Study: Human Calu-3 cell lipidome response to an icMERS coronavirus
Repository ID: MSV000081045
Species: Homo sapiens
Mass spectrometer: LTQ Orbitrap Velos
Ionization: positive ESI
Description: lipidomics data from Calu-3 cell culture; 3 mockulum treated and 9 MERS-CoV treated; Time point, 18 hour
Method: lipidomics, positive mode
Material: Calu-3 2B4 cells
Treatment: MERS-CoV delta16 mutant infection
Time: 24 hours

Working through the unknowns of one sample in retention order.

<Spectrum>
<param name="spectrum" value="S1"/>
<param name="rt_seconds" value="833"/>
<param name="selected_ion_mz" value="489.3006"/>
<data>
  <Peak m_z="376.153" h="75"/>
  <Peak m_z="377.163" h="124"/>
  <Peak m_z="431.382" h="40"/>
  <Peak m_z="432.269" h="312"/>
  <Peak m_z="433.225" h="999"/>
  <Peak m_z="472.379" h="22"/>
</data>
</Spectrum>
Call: Ion formula probably C29H44O4P+. The selected precursor is its M+2 isotope peak.

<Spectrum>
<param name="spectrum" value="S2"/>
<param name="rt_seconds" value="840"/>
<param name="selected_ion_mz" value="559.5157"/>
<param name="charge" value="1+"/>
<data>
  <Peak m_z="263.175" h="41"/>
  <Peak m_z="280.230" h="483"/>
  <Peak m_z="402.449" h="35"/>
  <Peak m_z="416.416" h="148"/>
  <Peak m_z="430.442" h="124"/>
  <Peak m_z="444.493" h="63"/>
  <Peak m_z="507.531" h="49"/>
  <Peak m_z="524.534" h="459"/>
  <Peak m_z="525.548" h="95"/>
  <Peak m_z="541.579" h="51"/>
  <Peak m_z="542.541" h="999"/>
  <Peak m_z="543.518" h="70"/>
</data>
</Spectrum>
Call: Ion formula probably C36H67N2O2+. A better scan would help confirm this. Some main peaks are unassigned, so the spectrum may be mixed.

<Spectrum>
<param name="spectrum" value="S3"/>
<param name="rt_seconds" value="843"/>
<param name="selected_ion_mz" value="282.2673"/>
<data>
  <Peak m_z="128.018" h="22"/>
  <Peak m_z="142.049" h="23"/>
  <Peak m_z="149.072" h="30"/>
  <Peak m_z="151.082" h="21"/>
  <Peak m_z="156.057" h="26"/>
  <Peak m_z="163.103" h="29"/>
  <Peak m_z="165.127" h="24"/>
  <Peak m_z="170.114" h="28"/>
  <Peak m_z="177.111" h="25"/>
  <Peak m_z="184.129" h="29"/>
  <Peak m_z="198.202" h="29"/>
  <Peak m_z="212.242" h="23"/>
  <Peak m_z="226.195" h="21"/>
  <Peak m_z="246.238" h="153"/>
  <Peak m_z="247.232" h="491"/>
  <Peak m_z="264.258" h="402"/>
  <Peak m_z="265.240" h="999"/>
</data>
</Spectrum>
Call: Mass differences fit H2O to 264.258, H2O + NH3 to 247.232. No confident formula. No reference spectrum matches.

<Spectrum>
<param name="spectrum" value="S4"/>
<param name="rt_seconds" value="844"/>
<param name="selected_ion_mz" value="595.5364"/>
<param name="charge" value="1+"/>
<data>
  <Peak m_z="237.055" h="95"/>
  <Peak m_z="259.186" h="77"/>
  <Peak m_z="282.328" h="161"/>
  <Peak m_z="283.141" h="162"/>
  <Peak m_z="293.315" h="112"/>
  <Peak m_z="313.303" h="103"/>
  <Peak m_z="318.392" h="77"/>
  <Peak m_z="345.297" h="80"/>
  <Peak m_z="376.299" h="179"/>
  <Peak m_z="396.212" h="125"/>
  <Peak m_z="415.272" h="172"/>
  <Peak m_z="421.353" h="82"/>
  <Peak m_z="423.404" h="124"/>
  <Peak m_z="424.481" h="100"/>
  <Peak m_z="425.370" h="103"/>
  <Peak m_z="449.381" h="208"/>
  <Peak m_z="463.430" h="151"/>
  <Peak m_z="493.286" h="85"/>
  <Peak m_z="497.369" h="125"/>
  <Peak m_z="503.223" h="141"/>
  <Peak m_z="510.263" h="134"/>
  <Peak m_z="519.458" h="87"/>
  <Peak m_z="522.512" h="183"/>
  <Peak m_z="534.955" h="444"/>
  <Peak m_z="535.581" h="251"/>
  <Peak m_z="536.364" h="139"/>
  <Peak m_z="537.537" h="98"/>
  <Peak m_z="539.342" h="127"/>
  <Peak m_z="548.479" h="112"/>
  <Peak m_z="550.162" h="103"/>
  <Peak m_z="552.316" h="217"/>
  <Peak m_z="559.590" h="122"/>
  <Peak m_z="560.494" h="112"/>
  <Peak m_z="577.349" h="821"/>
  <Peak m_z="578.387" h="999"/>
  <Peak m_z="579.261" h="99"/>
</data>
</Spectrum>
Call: Ion formula probably C36H71N2O4+. This ion alone may not settle the call. Some main peaks are unassigned, so the spectrum may be mixed.

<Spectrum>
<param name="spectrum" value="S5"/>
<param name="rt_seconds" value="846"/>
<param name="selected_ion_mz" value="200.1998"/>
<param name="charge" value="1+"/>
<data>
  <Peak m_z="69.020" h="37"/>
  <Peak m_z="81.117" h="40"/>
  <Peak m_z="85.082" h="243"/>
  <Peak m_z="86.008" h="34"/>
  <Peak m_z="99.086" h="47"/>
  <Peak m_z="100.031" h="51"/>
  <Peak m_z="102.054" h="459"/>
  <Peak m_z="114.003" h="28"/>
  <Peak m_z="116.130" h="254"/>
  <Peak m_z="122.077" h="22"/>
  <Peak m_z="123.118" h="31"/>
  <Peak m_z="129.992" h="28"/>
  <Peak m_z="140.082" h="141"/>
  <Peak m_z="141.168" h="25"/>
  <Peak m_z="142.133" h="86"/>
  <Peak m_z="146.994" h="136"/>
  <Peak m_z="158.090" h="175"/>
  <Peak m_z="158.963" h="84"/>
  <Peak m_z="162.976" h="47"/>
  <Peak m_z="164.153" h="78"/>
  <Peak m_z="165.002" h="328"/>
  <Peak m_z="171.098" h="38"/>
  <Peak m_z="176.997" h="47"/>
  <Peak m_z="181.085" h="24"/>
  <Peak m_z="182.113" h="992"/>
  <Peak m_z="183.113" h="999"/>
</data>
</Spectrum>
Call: Ion formula probably C12H26NO+. Some main peaks are unassigned, so the spectrum may be mixed.

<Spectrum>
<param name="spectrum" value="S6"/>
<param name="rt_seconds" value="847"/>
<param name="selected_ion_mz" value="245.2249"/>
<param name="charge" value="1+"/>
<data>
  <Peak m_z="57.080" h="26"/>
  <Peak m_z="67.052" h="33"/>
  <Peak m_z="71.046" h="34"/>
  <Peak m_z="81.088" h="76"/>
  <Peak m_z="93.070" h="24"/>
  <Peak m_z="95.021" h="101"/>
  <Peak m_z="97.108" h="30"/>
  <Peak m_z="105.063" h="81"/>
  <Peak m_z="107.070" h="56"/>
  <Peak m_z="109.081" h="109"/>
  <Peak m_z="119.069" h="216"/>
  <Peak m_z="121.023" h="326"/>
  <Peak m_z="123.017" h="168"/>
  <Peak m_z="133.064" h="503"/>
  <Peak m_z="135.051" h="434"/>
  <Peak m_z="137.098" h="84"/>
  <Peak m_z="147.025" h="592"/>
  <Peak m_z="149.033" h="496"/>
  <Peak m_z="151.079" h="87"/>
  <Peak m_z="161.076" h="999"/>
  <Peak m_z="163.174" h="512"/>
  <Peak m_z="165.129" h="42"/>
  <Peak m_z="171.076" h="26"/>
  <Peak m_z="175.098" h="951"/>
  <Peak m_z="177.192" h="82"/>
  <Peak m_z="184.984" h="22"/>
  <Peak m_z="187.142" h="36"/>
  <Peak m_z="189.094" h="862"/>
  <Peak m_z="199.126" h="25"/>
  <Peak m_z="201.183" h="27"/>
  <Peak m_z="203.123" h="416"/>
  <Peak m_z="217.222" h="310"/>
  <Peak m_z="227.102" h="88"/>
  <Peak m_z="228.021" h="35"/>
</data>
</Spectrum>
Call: Composition C18H29+; not identified further. A better scan would help confirm this. Some main peaks are unassigned, so the spectrum may be mixed.

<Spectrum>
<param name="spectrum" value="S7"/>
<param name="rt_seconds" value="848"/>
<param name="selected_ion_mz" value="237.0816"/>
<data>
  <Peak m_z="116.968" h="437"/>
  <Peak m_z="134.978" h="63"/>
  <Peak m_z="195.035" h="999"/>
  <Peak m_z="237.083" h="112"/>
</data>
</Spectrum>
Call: Reads as calcium adduct ion (CaC8H21O3S+). Estimated probability 0.93.

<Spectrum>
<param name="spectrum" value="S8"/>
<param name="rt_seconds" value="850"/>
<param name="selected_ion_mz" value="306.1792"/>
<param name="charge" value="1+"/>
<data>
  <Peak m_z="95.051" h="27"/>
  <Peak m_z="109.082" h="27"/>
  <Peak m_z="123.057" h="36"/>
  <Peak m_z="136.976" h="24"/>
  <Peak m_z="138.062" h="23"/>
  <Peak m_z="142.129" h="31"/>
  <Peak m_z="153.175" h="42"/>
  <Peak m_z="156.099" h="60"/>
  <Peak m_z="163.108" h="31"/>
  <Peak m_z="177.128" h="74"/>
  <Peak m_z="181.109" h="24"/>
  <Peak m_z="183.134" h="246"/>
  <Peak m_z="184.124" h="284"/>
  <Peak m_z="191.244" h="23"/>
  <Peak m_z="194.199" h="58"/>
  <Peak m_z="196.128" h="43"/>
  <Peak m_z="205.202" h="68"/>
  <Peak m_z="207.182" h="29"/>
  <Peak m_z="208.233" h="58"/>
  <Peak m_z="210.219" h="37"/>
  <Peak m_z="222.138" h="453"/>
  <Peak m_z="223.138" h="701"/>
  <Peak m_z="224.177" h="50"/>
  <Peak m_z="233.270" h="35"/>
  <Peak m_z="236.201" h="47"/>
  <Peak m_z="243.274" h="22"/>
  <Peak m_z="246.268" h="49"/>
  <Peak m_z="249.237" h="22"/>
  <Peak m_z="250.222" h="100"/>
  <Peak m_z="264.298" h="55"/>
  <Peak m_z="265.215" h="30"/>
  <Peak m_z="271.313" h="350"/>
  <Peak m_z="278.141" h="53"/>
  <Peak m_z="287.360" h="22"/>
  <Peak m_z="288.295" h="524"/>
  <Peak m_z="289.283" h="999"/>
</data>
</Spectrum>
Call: Ion formula probably C16H24N3O3+. A better scan would help confirm this. Some main peaks are unassigned, so the spectrum may be mixed.
